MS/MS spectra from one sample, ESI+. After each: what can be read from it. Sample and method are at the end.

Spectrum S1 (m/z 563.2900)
70.0655 [34](C4H8N+) 72.0811 [30](C4H10N+) 84.0450 [13](C4H6NO+) 84.0812 [10](C5H10N+) 86.0966 [100](C5H12N+) 110.0715 [10](C5H8N3+) 116.0708 [45](C5H10NO2+) 120.0807 [38](C8H10N+) 181.1340 [33](C10H17N2O+) 209.1278 [12](C11H17N2O2+) 225.1603 [67](C12H21N2O2+) 253.1551 [47](C13H21N2O3+) 263.1381 [62] 273.1647 [9](C21H21+) 314.8852 [8] 334.3123 [8] 514.4250 [8] 542.8692 [9]
Interpretation: Ion C28H43N4O6S+, likely [M+H]+ of C28H42N4O6S; structure open. It comes off at 5.6 min.

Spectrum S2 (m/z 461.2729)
72.0810 [3] 86.0966 [4] 91.9296 [5] 159.1173 [2] 201.1234 [2] 389.2518 [100](C18H38NaO7+ loss of C3H4O2) 390.2551 [9] 461.2723 [89](C21H42NaO9+ (precursor))
Interpretation: [M+Na]+ of C21H42O9; a weak lead is CCCCCCOCCOCCOCCOCCOCCOCCOCCC(=O)O or something close to it. It comes off at 5.6 min.
Candidates for C21H42O9 [M+Na]+, with the chance of each: CCCCCCOCCOCCOCCOCCOCCOCCOCCC(=O)O, p=22% | CC(O)COC(C)COC(C)COC(C)COC(C)COC(C)COCCC(=O)O, p=17% | CC(O)COC(C)COC(C)COC(C)COC(C)COC(C)COC(C)C(=O)O (in silico), p=3% | something else, p=58%

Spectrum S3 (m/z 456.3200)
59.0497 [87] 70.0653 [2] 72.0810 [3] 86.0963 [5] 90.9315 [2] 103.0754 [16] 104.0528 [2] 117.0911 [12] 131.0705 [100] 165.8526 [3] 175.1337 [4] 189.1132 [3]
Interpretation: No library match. No confident formula. Fragments with one fitting formula: 131.0705 C6H11O3+, 117.0911 C6H13O2+, 103.0754 C5H11O2+, 59.0497 C3H7O+. It comes off at 5.6 min.

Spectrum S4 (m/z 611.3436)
70.0655 [8](C4H8N+) 72.0811 [5](C4H10N+) 84.0451 [2] 84.0810 [2] 86.0967 [17](C5H12N+) 120.0816 [2] 124.0760 [2] 129.1027 [4] 136.0759 [2] 180.1021 [100](C10H14NO2+) 303.1703 [16](C17H23N2O3+) 304.1757 [2] 305.1859 [2] 488.7895 [2] 503.9504 [2]
Interpretation: Best ion formula, uncertain: C33H47N4O7+. The call may need more than this one scan. It comes off at 5.6 min.

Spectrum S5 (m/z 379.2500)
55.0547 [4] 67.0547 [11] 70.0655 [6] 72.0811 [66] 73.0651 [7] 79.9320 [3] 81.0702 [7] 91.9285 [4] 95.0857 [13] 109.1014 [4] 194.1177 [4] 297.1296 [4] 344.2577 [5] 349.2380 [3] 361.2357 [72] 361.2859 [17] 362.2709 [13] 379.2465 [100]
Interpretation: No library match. No confident formula. Fragments with one fitting formula: 109.1014 C8H13+, 95.0857 C7H11+, 81.0702 C6H9+, 73.0651 C4H9O+, 72.0811 C4H10N+, 70.0655 C4H8N+, 67.0547 C5H7+. It comes off at 5.7 min.

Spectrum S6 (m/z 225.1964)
55.0547 [3](C4H7+) 61.0401 [7] 81.0702 [4](C6H9+) 83.0858 [11](C6H11+) 84.9598 [1] 95.0857 [3](C7H11+) 97.1014 [3](C7H13+) 100.1122 [45](C6H14N+) 107.0857 [2](C8H11+) 121.1014 [2](C9H13+) 143.1181 [11](C7H15N2O+ loss of C6H10) 163.1482 [3](C12H19+ loss of CH6N2O) 174.9012 [1] 180.1749 [9](C12H22N+ loss of CH3NO) 192.9115 [4] 210.9220 [6] 220.9068 [9] 225.1965 [100](C13H25N2O+ (precursor))
Interpretation: Likely Dicyclohexylurea, O=C(NC1CCCCC1)NC1CCCCC1 or a close isomer (C13H24N2O, [M+H]+). It comes off at 5.7 min.
Candidates for C13H24N2O [M+H]+, with the chance of each: Dicyclohexylurea, O=C(NC1CCCCC1)NC1CCCCC1, p=44% | something else, p=56%

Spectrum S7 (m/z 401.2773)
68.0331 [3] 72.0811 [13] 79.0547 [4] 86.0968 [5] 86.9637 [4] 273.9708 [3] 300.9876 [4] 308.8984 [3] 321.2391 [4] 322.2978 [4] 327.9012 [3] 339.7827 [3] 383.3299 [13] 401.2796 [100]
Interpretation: Composition C22H38N2NaO3+; not identified further. Another ion of the same compound would help confirm this. It comes off at 5.7 min.

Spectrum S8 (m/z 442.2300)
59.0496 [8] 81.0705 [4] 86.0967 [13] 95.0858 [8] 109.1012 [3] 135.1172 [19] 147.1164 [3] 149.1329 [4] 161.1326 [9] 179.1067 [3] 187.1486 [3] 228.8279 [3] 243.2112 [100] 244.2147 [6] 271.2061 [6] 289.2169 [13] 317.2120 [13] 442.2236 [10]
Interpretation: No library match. No confident formula. Fragments with one fitting formula: 161.1326 C12H17+, 135.1172 C10H15+, 95.0858 C7H11+, 86.0967 C5H12N+, 59.0496 C3H7O+. It comes off at 5.7 min.

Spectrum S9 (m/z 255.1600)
57.0704 [9](C4H9+) 84.9598 [2] 95.0857 [7](C7H11+) 109.1016 [18](C8H13+) 125.0962 [5](C8H13O+) 135.0807 [6](C9H11O+) 137.0963 [7](C9H13O+) 139.0755 [13](C8H11O2+) 149.1326 [12](C11H17+) 151.1485 [13](C11H19+) 167.1429 [9](C11H19O+ loss of C3H4O3) 175.1490 [5](C13H19+ loss of CH4O4) 191.1433 [7](C13H19O+ loss of CH2O2 + H2O) 193.1597 [5](C13H21O+ loss of CH2O3) 194.0097 [28] 195.1383 [100](C12H19O2+ loss of C2H4O2) 196.1420 [3] 255.1577 [9](C14H23O4+ (precursor))
Interpretation: Ion C14H23O4+, likely [M+H]+ of C14H22O4; structure open. It comes off at 5.7 min.

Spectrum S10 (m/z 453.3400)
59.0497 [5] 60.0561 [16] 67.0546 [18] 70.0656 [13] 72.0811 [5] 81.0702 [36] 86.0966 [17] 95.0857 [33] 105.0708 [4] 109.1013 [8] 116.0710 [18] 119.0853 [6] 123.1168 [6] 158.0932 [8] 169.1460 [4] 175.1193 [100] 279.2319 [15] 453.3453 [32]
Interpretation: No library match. No confident formula. Fragments with one fitting formula: 123.1168 C9H15+, 119.0853 C9H11+, 116.0710 C5H10NO2+, 109.1013 C8H13+, 95.0857 C7H11+, 86.0966 C5H12N+, 81.0702 C6H9+, 70.0656 C4H8N+, 67.0546 C5H7+, 59.0497 C3H7O+. Often a marker: 86.0966 (leucine or isoleucine immonium); isomers are possible. It comes off at 5.8 min.

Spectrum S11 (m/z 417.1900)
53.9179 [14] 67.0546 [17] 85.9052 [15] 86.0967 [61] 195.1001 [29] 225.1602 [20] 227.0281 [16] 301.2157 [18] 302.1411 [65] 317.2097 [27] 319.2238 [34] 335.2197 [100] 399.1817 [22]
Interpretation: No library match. No confident formula. Fragments with one fitting formula: 86.0967 C5H12N+, 67.0546 C5H7+. Often a marker: 86.0967 (leucine or isoleucine immonium); isomers are possible. It comes off at 5.8 min.

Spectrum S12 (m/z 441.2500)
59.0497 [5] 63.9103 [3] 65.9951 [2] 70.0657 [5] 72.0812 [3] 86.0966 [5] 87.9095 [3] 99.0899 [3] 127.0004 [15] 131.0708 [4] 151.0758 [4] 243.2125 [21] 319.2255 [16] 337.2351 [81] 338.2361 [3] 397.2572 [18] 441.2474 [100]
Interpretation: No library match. No confident formula. Fragments with one fitting formula: 131.0708 C6H11O3+, 86.0966 C5H12N+, 70.0657 C4H8N+, 59.0497 C3H7O+. It comes off at 5.8 min.

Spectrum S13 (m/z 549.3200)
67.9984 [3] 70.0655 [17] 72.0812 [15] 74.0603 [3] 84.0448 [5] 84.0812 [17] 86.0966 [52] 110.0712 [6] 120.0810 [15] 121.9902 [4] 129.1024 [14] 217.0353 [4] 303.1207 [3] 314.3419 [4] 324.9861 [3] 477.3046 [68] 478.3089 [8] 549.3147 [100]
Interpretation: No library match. No confident formula. Fragments with one fitting formula: 120.0810 C8H10N+, 110.0712 C5H8N3+, 86.0966 C5H12N+, 84.0812 C5H10N+, 84.0448 C4H6NO+, 72.0812 C4H10N+, 70.0655 C4H8N+. Often a marker: 120.0810 (phenylalanine immonium), 86.0966 (leucine or isoleucine immonium), 84.0812 (lysine or pipecolate immonium); isomers are possible. It comes off at 5.8 min.

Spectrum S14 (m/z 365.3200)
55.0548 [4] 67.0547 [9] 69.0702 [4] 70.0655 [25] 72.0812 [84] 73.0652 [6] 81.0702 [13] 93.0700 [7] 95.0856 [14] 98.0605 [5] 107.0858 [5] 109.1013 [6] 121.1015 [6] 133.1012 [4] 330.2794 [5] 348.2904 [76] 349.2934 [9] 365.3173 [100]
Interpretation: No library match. No confident formula. Fragments with one fitting formula: 133.1012 C10H13+, 121.1015 C9H13+, 109.1013 C8H13+, 107.0858 C8H11+, 98.0605 C5H8NO+, 95.0856 C7H11+, 93.0700 C7H9+, 81.0702 C6H9+, 73.0652 C4H9O+, 72.0812 C4H10N+, 70.0655 C4H8N+, 69.0702 C5H9+, 67.0547 C5H7+. Often a marker: 70.0655 (proline immonium); isomers are possible. It comes off at 5.9 min.

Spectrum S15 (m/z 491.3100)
72.0811 [14](C4H10N+) 84.0811 [100](C5H10N+) 86.0967 [38](C5H12N+) 100.1124 [14](C6H14N+) 128.0710 [19](C6H10NO2+) 128.1068 [15](C7H14NO+) 130.0865 [38](C6H12NO2+) 166.1599 [22](C11H20N+) 183.1862 [18](C11H23N2+) 201.1279 [9](C14H17O+) 255.1709 [33](C13H23N2O3+) 327.1958 [13](C21H27O3+) 404.2323 [10] 405.2397 [10](C22H33N2O5+ loss of C5H10O) 410.2708 [9](C26H36NO3+ loss of CH7NO3) 455.2901 [13](C27H39N2O4+ loss of 2 H2O) 473.3018 [75](C27H41N2O5+ loss of H2O) 474.3066 [9]
Interpretation: Best ion formula, uncertain: C27H43N2O6+. It comes off at 5.9 min.

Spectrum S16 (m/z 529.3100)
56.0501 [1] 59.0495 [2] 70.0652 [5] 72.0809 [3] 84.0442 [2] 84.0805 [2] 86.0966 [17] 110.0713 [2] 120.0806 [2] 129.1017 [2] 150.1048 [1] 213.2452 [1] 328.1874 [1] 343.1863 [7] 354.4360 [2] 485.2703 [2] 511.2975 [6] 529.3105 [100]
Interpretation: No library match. No confident formula. Fragments with one fitting formula: 120.0806 C8H10N+, 110.0713 C5H8N3+, 86.0966 C5H12N+, 84.0805 C5H10N+, 84.0442 C4H6NO+, 72.0809 C4H10N+, 70.0652 C4H8N+, 59.0495 C3H7O+, 56.0501 C3H6N+. Often a marker: 86.0966 (leucine or isoleucine immonium), 70.0652 (proline immonium); isomers are possible. It comes off at 5.9 min.

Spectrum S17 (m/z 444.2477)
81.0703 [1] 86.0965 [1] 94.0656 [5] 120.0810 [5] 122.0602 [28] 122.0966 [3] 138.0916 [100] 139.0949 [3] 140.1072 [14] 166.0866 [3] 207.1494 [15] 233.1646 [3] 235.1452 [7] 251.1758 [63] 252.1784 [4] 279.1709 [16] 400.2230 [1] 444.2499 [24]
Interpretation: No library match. No confident formula. Fragments with one fitting formula: 140.1072 C8H14NO+, 138.0916 C8H12NO+, 122.0602 C7H8NO+, 94.0656 C6H8N+. It comes off at 5.9 min.

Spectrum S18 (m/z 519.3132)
70.0654 [1] 72.0809 [1] 84.0806 [1] 86.0965 [2] 129.1020 [1] 148.0036 [1] 331.2084 [1] 389.2522 [1] 447.2934 [70](C21H44NaO8+ loss of C3H4O2) 448.2976 [7] 519.3145 [100](C24H48NaO10+ (precursor))
Interpretation: Ion C24H48NaO10+, likely [M+Na]+ of C24H48O10; structure open. Another ion of the same compound would help confirm this. It comes off at 6.0 min.

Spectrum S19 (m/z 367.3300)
55.0547 [3] 67.0546 [8](C5H7+) 70.0654 [7](C4H8N+) 72.0812 [67](C4H10N+) 73.0649 [4](C4H9O+) 81.0699 [4](C6H9+) 95.0855 [12](C7H11+) 98.0600 [3] 107.0856 [4](C8H11+) 109.1012 [8](C8H13+) 121.1016 [4](C9H13+) 133.1013 [3] 135.1165 [4](C10H15+) 332.2954 [9](C22H38NO+ loss of H2O + NH3) 345.1733 [8] 350.3061 [87](C22H40NO2+ loss of NH3) 351.3098 [5] 367.3321 [100](C22H43N2O2+ (precursor))
Interpretation: Tentatively the lipid FA 18:2;O amide of putrescine (C22H42N2O2, [M+H]+). It comes off at 6.0 min.

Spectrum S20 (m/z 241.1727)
55.0547 [3] 59.9907 [1] 77.0170 [5] 83.0858 [22](C6H11+) 100.1122 [92](C6H14N+) 101.1156 [2] 142.0683 [5](C7H12NS+ loss of C6H13N) 159.0952 [5](C7H15N2S+ loss of C6H10) 200.2369 [1] 208.8838 [1] 231.9003 [2] 236.8793 [1] 241.1739 [100](C13H25N2S+ (precursor))
Interpretation: Tentatively N,N'-Dicyclohexylthiourea, S=C(NC1CCCCC1)NC1CCCCC1 (C13H24N2S, [M+H]+). It comes off at 6.0 min.
Candidates for C13H24N2S [M+H]+, with the chance of each: N,N'-Dicyclohexylthiourea, S=C(NC1CCCCC1)NC1CCCCC1, p=68% | something else, p=32%

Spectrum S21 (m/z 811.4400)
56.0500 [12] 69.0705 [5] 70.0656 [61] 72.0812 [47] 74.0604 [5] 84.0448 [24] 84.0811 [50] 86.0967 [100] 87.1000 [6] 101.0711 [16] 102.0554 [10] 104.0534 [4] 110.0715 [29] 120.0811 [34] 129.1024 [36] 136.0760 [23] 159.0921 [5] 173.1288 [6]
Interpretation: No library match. No confident formula. Fragments with one fitting formula: 173.1288 C8H17N2O2+, 136.0760 C8H10NO+, 120.0811 C8H10N+, 110.0715 C5H8N3+, 102.0554 C4H8NO2+, 101.0711 C4H9N2O+, 86.0967 C5H12N+, 84.0811 C5H10N+, 84.0448 C4H6NO+, 74.0604 C3H8NO+, 72.0812 C4H10N+, 70.0656 C4H8N+, 56.0500 C3H6N+. Often a marker: 136.0760 (tyrosine immonium), 120.0811 (phenylalanine immonium), 110.0715 (histidine immonium); isomers are possible. It comes off at 6.1 min.

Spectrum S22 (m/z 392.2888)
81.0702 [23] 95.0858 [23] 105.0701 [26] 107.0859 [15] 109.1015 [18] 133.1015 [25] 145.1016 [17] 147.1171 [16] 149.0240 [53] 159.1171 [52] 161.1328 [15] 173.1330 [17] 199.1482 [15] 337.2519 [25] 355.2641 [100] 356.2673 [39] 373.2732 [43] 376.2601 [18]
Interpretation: [M+H-H2O]+ of C24H40O5; a weak lead is cholic acid, CC(CCC(=O)O)C1CCC2C3C(O)CC4CC(O)CCC4(C)C3CC(O)C12C or something close to it. What was isolated is the M+1 isotope of that ion. It comes off at 6.1 min.

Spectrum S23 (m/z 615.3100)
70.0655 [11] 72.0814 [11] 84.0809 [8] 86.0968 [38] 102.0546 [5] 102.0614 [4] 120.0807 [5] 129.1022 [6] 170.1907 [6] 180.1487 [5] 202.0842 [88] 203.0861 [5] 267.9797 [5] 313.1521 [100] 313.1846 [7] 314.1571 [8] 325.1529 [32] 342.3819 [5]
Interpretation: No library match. Candidate ion formulas, none certain: C33H47N2O7S+, score 0.25. Fragments with one fitting formula: 170.1907 C11H24N+, 120.0807 C8H10N+, 86.0968 C5H12N+, 84.0809 C5H10N+, 72.0814 C4H10N+, 70.0655 C4H8N+. Often a marker: 86.0968 (leucine or isoleucine immonium); isomers are possible. It comes off at 6.1 min.

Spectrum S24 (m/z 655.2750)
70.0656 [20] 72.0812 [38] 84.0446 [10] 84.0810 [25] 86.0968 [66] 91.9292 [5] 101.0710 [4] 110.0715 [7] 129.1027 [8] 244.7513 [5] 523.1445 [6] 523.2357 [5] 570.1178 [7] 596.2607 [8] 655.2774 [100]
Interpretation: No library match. No confident formula. Fragments with one fitting formula: 110.0715 C5H8N3+, 101.0710 C4H9N2O+, 86.0968 C5H12N+, 84.0810 C5H10N+, 84.0446 C4H6NO+, 72.0812 C4H10N+, 70.0656 C4H8N+. Often a marker: 86.0968 (leucine or isoleucine immonium), 84.0810 (lysine or pipecolate immonium), 84.0446 (glutamate or glutamine fragment); isomers are possible. It comes off at 6.1 min.

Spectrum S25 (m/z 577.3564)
86.0966 [2] 91.9281 [1] 165.0968 [1] 505.3359 [81](C24H50NaO9+ loss of C3H4O2) 506.3408 [8] 577.3572 [100](C27H54NaO11+ (precursor))
Interpretation: Tentatively CCCCCCCCOCCOCCOCCOCCOCCOCCOCCOCCOCCC(=O)O (C27H54O11, [M+Na]+). It comes off at 6.1 min.
Candidates for C27H54O11 [M+Na]+, with the chance of each: CCCCCCCCOCCOCCOCCOCCOCCOCCOCCOCCOCCC(=O)O, p=51% | something else, p=49%

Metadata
Organism: Mus musculus
MS platform: Q Exactive
Preparation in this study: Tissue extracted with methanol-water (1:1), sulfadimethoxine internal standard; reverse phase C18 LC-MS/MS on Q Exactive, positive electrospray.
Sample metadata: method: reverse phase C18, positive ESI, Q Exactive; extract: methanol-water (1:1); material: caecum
Project: ABX 3D Mouse Plates 1-16
Keywords: 3DMouse
